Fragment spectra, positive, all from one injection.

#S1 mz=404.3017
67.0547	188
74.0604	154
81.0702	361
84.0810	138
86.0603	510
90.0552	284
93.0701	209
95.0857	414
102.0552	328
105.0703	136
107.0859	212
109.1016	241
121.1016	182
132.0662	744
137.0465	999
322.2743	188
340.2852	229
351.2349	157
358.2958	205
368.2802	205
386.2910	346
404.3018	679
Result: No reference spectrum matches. Formula: undetermined. Losses from the precursor: H2O to 386.2910, 2 H2O to 368.2802, CH2O2 to 358.2958, CH2O2 + H2O to 340.2852. Fragments with one fitting formula: 137.0465 C5H5N4O+, 132.0662 C5H10NO3+, 109.1016 C8H13+, 107.0859 C8H11+, 105.0703 C8H9+, 102.0552 C4H8NO2+, 95.0857 C7H11+, 93.0701 C7H9+, 90.0552 C3H8NO2+, 86.0603 C4H8NO+, 84.0810 C5H10N+, 81.0702 C6H9+, 74.0604 C3H8NO+, 67.0547 C5H7+. tR 4.0 min.

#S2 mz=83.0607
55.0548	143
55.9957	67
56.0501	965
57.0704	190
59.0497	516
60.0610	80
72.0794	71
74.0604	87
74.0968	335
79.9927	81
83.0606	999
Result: [M+H]+ of C4H6N2; best candidate, uncertain: Fomepizole, Cc1cn[nH]c1. tR 4.0 min.

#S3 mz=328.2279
55.0548	115	C4H7+
59.0497	26	C3H7O+
67.0547	43	C5H7+
69.0703	35	C5H9+
81.0702	67	C6H9+
83.0494	59	C5H7O+
83.0858	34	C6H11+
86.0967	27	C5H12N+
93.0701	39	C7H9+
95.0858	64	C7H11+
101.0600	160	C5H9O2+
107.0859	37	C8H11+
109.1016	44	C8H13+
119.0860	26	C9H11+
121.1017	38
133.1018	27	C10H13+
135.1175	32	C10H15+
208.0070	41
228.1752	335	C16H22N+
229.1787	56
277.2168	33
328.2279	999	C21H30NO2+ (precursor)
Result: Tentative composition C21H30NO2+. tR 4.0 min.

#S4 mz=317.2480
81.0711	188	C6H9+
85.0659	224	C5H9O+
95.0867	214	C7H11+
107.0868	264	C8H11+
109.1025	180
119.0870	176
121.1027	272
133.1028	360
135.1184	227
145.1028	275
147.1174	368	C11H15+
149.1329	201	C11H17+
151.1122	315	C10H15O+
159.1172	345	C12H15+
161.1328	234	C12H17+
173.1331	344	C13H17+
187.1489	220	C14H19+
199.1491	196	C15H19+
281.2268	553	C21H29+ (loss of 2 H2O)
299.2374	999	C21H31O+ (loss of H2O)
300.2409	279
317.2478	311	C21H33O2+ (precursor)
Result: [M+H]+ of C21H32O2; best candidate, uncertain: pregnenolone, CC(=O)C1CCC2C3CC=C4CC(O)CCC4(C)C3CCC12C. tR 4.2 min.
Chance of each structure for C21H32O2 [M+H]+: pregnenolone, CC(=O)C1CCC2C3CC=C4CC(O)CCC4(C)C3CCC12C (0.51); CC(=O)C1CCC2C3CC=C4CCCC(O)C4(C)C3CCC12C (0.05); not listed (0.44)

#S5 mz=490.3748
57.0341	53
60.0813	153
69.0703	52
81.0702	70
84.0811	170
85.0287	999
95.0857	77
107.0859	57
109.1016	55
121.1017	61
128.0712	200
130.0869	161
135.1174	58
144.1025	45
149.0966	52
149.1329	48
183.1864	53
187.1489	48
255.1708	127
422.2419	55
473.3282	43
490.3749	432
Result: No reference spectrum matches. Formula candidates: C26H52NO7+ (score 0.64, explains 87%). Under C26H52NO7+: fragment formulas: 187.1489 C14H19+, 149.1329 C11H17+, 149.0966 C10H13O+, 135.1174 C10H15+, 109.1016 C8H13+, 107.0859 C8H11+, 95.0857 C7H11+, 85.0287 C4H5O2+, 81.0702 C6H9+, 69.0703 C5H9+, 57.0341 C3H5O+. tR 4.2 min.

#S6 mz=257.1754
67.0547	147	C5H7+
69.0704	139	C5H9+
81.0702	295	C6H9+
93.0701	143	C7H9+
95.0858	313	C7H11+
105.0702	208	C8H9+
107.0859	172	C8H11+
109.0651	144	C7H9O+
119.0860	326	C9H11+
121.1017	164
133.1018	265	C10H13+
135.1175	158	C10H15+
147.1174	999	C11H15+
157.1015	313	C12H13+
165.1279	255	C11H17O+ (loss of C3H8O3)
175.1123	602	C12H15O+ (loss of C2H10O3)
175.1488	399	C13H19+ (loss of CH6O4)
193.1233	809	C12H17O2+ (loss of C2H8O2)
193.1596	328	C13H21O+ (loss of CH2O2 + H2O)
221.1540	374	C14H21O2+ (loss of 2 H2O)
225.1490	165	C13H21O3+ (loss of CH4O)
227.1283	326	C12H19O4+ (loss of C2H6)
Result: Ion C14H25O4+, likely [M+H]+ of C14H24O4; structure open. tR 4.2 min.

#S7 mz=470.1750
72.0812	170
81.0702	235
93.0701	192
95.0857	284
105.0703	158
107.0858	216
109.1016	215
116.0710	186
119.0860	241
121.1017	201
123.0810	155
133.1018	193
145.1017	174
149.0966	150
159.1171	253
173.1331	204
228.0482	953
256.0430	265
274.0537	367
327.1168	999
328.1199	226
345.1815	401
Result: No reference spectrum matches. Formula candidates: C24H28N3O5S+ (score 0.54, explains 100%). The first would be C24H27N3O5S as [M+H]+. Under C24H28N3O5S+: assigned ions: 345.1815 C19H25N2O4+, 327.1168 C18H19N2O2S+, 274.0537 C14H12NO3S+, 256.0430 C14H10NO2S+, 228.0482 C13H10NOS+, 173.1331 C13H17+, 159.1171 C12H15+, 149.0966 C10H13O+, 145.1017 C11H13+, 133.1018 C10H13+, 123.0810 C8H11O+, 119.0860 C9H11+, 116.0710 C5H10NO2+, 109.1016 C8H13+, 107.0858 C8H11+, 105.0703 C8H9+, 95.0857 C7H11+, 93.0701 C7H9+, 81.0702 C6H9+, 72.0812 C4H10N+. tR 4.5 min.

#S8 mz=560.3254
67.0547	95	C5H7+
81.0702	191	C6H9+
93.0701	144	C7H9+
95.0858	187	C7H11+
107.0858	159	C8H11+
109.1016	119	C8H13+
119.0861	92	C9H11+
121.1017	231
133.1018	118	C10H13+
135.1174	161	C10H15+
145.1018	123	C11H13+
147.1174	198	C11H15+
159.1173	109	C12H15+
229.1439	337	C12H21O4+
269.1904	96	C19H25O+
277.2167	189	C18H29O2+
409.3108	453
410.3141	142
427.3214	999
428.3247	334
480.3694	352	C28H50NO5+ (loss of SO3)
481.3725	125
Result: The ion is C28H50NO8S+. tR 4.6 min.

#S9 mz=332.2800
67.0547	363	C5H7+
69.0703	196	C5H9+
71.0860	199	C5H11+
81.0702	655	C6H9+
83.0858	177	C6H11+
85.1014	161	C6H13+
93.0701	207	C7H9+
95.0857	648	C7H11+
99.0807	209	C6H11O+
105.0703	163	C8H9+
107.0858	170	C8H11+
109.1016	391	C8H13+
113.0965	229	C7H13O+
121.1017	313
123.1173	203	C9H15+
133.1018	191	C10H13+
135.1174	185	C10H15+
137.1332	153	C10H17+
147.1175	170	C11H15+
261.2218	199	C18H29O+ (loss of H9NO3)
279.2325	999	C18H31O2+ (loss of 2 H2O + NH3)
280.2357	206
Result: Ion C18H38NO4+, likely [M+NH4]+ of C18H34O4; structure open. tR 4.8 min.

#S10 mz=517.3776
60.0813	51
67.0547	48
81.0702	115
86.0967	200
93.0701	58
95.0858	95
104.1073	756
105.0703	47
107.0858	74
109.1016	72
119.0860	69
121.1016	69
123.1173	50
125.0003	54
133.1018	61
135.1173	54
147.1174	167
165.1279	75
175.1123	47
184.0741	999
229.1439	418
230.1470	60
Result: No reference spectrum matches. Formula: undetermined. Fragments with one fitting formula: 165.1279 C11H17O+, 147.1174 C11H15+, 135.1173 C10H15+, 133.1018 C10H13+, 119.0860 C9H11+, 109.1016 C8H13+, 107.0858 C8H11+, 104.1073 C5H14NO+, 95.0858 C7H11+, 93.0701 C7H9+, 86.0967 C5H12N+, 81.0702 C6H9+, 60.0813 C3H10N+. tR 4.9 min.

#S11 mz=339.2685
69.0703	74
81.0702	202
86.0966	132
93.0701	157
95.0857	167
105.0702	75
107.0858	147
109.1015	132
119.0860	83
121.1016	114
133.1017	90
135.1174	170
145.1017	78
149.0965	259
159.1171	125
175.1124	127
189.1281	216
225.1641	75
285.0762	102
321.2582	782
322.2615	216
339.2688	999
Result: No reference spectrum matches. Formula: undetermined. Losses from the precursor: H2O to 321.2582. Fragments with one fitting formula: 159.1171 C12H15+, 149.0965 C10H13O+, 145.1017 C11H13+, 135.1174 C10H15+, 133.1017 C10H13+, 119.0860 C9H11+, 109.1015 C8H13+, 107.0858 C8H11+, 105.0702 C8H9+, 95.0857 C7H11+, 93.0701 C7H9+, 86.0966 C5H12N+, 81.0702 C6H9+, 69.0703 C5H9+. tR 5.0 min.

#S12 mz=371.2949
60.0813	121
67.0546	142	C5H7+
69.0703	133	C5H9+
81.0701	417	C6H9+
85.0286	999	C4H5O2+
93.0700	192	C7H9+
95.0857	307	C7H11+
105.0702	131	C8H9+
107.0858	229	C8H11+
109.1015	222	C8H13+
119.0860	147	C9H11+
121.1016	266
133.1017	172	C10H13+
135.1173	239	C10H15+
147.1173	212	C11H15+
149.0965	138	C10H13O+
149.1329	169	C11H17+
159.1171	167	C12H15+
161.1327	306	C12H17+
175.1487	132	C13H19+
355.2637	210	C24H35O2+ (loss of CH4)
371.2952	322	C25H39O2+ (precursor)
Result: Ion C25H39O2+, likely [M+H-2H2O]+ of C25H42O4; structure open. Likely class: Steroids and steroid derivatives. tR 5.1 min.
Chance of each structure for C25H42O4 [M+H-2H2O]+: COC(=O)CCC(C)C1CCC2C3CC(O)C4CC(O)CCC4(C)C3CCC12C (0.11); Homochenodeoxycholic acid, CC(CCCC(=O)O)C1CCC2C3C(O)CC4CC(O)CCC4(C)C3CCC12C (0.04); COC(=O)CCC(C)C1CCC2C3CCC4CC(O)CCC4(C)C3C(O)CC12C (0.04); not listed (0.81)

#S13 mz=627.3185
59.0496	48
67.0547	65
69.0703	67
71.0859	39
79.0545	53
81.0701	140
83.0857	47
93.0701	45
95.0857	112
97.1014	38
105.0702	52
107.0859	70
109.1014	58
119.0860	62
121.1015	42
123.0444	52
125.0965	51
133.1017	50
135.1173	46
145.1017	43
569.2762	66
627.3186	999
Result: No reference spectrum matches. Formula: undetermined. Fragments with one fitting formula: 145.1017 C11H13+, 135.1173 C10H15+, 133.1017 C10H13+, 125.0965 C8H13O+, 123.0444 C7H7O2+, 119.0860 C9H11+, 109.1014 C8H13+, 107.0859 C8H11+, 105.0702 C8H9+, 97.1014 C7H13+, 95.0857 C7H11+, 93.0701 C7H9+, 83.0857 C6H11+, 81.0701 C6H9+, 79.0545 C6H7+, 71.0859 C5H11+, 69.0703 C5H9+, 67.0547 C5H7+, 59.0496 C3H7O+. tR 5.4 min.

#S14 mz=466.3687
81.0701	224	C6H9+
95.0856	327	C7H11+
105.0701	197	C8H9+
107.0858	279	C8H11+
109.1015	256	C8H13+
119.0859	242	C9H11+
121.1016	264
133.1017	229	C10H13+
147.1173	195	C11H15+
149.1328	279	C11H17+
159.1171	200	C12H15+
161.1326	364	C12H17+
163.1483	198	C12H19+
175.1487	285	C13H19+
177.1643	213	C13H21+
187.1488	299	C14H19+
201.1646	211	C15H21+
205.1593	999	C14H21O+
245.1903	183	C17H25O+
317.2454	567
407.3314	369	C29H43O+ (loss of C2H5NO)
425.3419	380	C29H45O2+ (loss of C2H3N)
Result: Tentative composition C31H48NO2+. This ion alone may not settle the call. tR 5.4 min.

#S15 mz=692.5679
67.0546	172	C5H7+
69.0702	75	C5H9+
81.0701	371	C6H9+
83.0857	72	C6H11+
95.0857	389	C7H11+
107.0858	78	C8H11+
109.1015	258	C8H13+
121.1015	115
123.1172	180	C9H15+
133.1017	74	C10H13+
135.1173	118	C10H15+
137.1331	90	C10H17+
147.1173	97	C11H15+
161.1326	92	C12H17+
243.2110	125	C18H27+
261.2216	281	C18H29O+
279.2322	999	C18H31O2+
280.2356	182
297.2428	416	C18H33O3+
298.2462	72
311.2584	139	C19H35O3+
329.2690	203	C19H37O4+
Result: Tentative composition C38H78NO9+. tR 5.4 min.

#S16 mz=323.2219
55.0547	203	C4H7+
57.0704	270	C4H9+
62.0605	725
67.0546	403	C5H7+
69.0702	318	C5H9+
71.0859	407	C5H11+
81.0701	407	C6H9+
83.0857	298	C6H11+
93.0700	276	C7H9+
95.0856	340	C7H11+
97.1013	356	C7H13+
99.0806	201	C6H11O+
107.0858	425	C8H11+
109.1015	357	C8H13+
125.0965	399	C8H13O+
135.0809	210	C9H11O+
165.0913	731	C10H13O2+
171.1019	287	C9H15O3+
193.1231	968	C12H17O2+
245.1903	215	C17H25O+ (loss of C2H6O3)
291.1957	999	C18H27O3+ (loss of CH4O)
292.1990	209
Result: A weak lead: FA 18:4;O2 methyl ester, C19H30O4, [M+H]+. tR 5.5 min.

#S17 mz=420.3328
57.0704	174	C4H9+
69.0703	52	C5H9+
71.0859	57	C5H11+
81.0701	104	C6H9+
86.0966	70
93.0700	57	C7H9+
95.0857	104	C7H11+
107.0858	63	C8H11+
109.1015	87	C8H13+
119.0859	44	C9H11+
121.1016	66
123.1171	45	C9H15+
132.1025	54
135.1173	51	C10H15+
147.1174	42	C11H15+
165.0913	311	C10H13O2+
171.1383	999	C10H19O2+
172.1416	118
205.1229	79	C13H17O2+
Result: Tentatively Triethylene glycol bis(2-ethylhexanoate), CCCCC(CC)C(=O)OCCOCCOCCOC(=O)C(CC)CCCC or a related isomer (C22H42O6, [M+NH4]+). tR 5.7 min.
Chance of each structure for C22H42O6 [M+NH4]+: Triethylene glycol bis(2-ethylhexanoate), CCCCC(CC)C(=O)OCCOCCOCCOC(=O)C(CC)CCCC (0.45); Span 40, CCCCCCCCCCCCCCCC(=O)OCC(O)C1OCC(O)C1O (0.06); not listed (0.49)

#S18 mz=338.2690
57.0704	227	C4H9+
67.0546	262	C5H7+
69.0703	337	C5H9+
70.0655	173	C4H8N+
71.0859	208	C5H11+
72.0812	218	C4H10N+
79.0546	159	C6H7+
81.0701	481	C6H9+
83.0858	280	C6H11+
93.0700	274	C7H9+
95.0857	460	C7H11+
97.1013	213	C7H13+
107.0858	231	C8H11+
109.1015	348	C8H13+
121.1016	329
123.1173	174	C9H15+
126.1281	172	C8H16N+
135.1174	282	C10H15+
149.1330	161	C11H17+
238.1807	186	C14H24NO2+
323.2948	999
338.2694	390	C20H36NO3+ (precursor)
Result: The ion is C20H36NO3+. A better scan would help confirm this. tR 5.7 min.

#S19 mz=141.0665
55.0548	64	C4H7+ (loss of C2H2N2O2)
56.0501	79	C3H6N+ (loss of C3H3NO2)
58.0293	146	C2H4NO+ (loss of C4H5NO)
59.0609	134	C2H7N2+ (loss of C4H2O2)
60.0449	105	C2H6NO+ (loss of C4H3NO)
72.0811	102
79.0181	69	C5H3O+ (loss of CH6N2O)
81.0450	195	C4H5N2+ (loss of C2H4O2)
84.0446	65	C4H6NO+ (loss of C2H3NO)
95.0606	203	C5H7N2+ (loss of CH2O2)
98.0715	183
99.0555	210	C4H7N2O+ (loss of C2H2O)
100.0507	312
100.0759	107
100.0871	65
101.0348	62	C3H5N2O2+ (loss of C3H4)
101.0600	98	C5H9O2+ (loss of CN2)
101.0712	121
122.0716	65
123.0557	999	C6H7N2O+ (loss of H2O)
124.0592	62
141.0665	690	C6H9N2O2+ (precursor)
Result: Ion C6H9N2O2+, likely [M+H]+ of C6H8N2O2; structure open. tR 5.8 min.
Chance of each structure for C6H8N2O2 [M+H]+: imidazole propionate, O=C(O)CCc1c[nH]cn1 (0.11); not listed (0.89)

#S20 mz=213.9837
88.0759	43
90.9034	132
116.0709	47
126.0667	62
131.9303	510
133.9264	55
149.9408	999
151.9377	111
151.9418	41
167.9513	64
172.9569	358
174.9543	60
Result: Likely inorganic or metal-containing ion. tR 5.9 min.

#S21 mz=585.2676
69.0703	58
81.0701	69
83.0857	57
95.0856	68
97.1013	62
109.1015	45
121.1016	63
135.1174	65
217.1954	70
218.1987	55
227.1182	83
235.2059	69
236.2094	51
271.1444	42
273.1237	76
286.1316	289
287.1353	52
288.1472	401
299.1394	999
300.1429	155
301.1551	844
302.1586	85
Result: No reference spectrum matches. Formula: undetermined. Fragments with one fitting formula: 135.1174 C10H15+, 97.1013 C7H13+, 95.0856 C7H11+, 83.0857 C6H11+, 81.0701 C6H9+, 69.0703 C5H9+. tR 6.0 min.

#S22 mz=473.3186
57.0704	117	C4H9+
69.0702	190	C5H9+
81.0702	334	C6H9+
83.0857	120	C6H11+
95.0856	244	C7H11+
97.1013	129	C7H13+
109.1015	141	C8H13+
121.1016	193
135.1172	157	C10H15+
165.0913	199
167.0704	234
171.0143	177
205.1228	170
229.0017	125
249.0677	268	C13H14O3P+
258.1854	128
305.1306	534	C17H22O3P+
306.1342	117
361.1931	999	C21H30O3P+
362.1964	290
417.2565	401	C25H38O3P+ (loss of C4H8)
473.3180	117	C29H46O3P+ (precursor)
Result: Ion C29H46O3P+, likely [M+H]+ of C29H45O3P; structure open. Likely class: Benzene and substituted derivatives. A better scan would help confirm this. tR 6.0 min.
Chance of each structure for C29H45O3P [M+H]+: CC(C)(C)c1ccc(OP(C)(=O)Oc2ccc(C(C)(C)C)cc2C(C)(C)C)c(C(C)(C)C)c1 (0.20); bis(2,4-ditert-butylphenyl) methyl phosphite, COP(Oc1ccc(C(C)(C)C)cc1C(C)(C)C)Oc1ccc(C(C)(C)C)cc1C(C)(C)C (0.11); Cc1cc(C(C)(C)C)c(OP(O)Oc2ccc(C(C)(C)C)cc2C(C)(C)C)c(C(C)(C)C)c1 (0.09); not listed (0.60)

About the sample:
Sample origin: Mus musculus
MS platform: Q-Exactive
Study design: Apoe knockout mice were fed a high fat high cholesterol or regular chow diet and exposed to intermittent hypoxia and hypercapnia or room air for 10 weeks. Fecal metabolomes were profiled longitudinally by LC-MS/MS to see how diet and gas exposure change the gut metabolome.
Run details: genotype: Apoe knockout; material: feces
Dataset: ApoEKO IHC mousegut
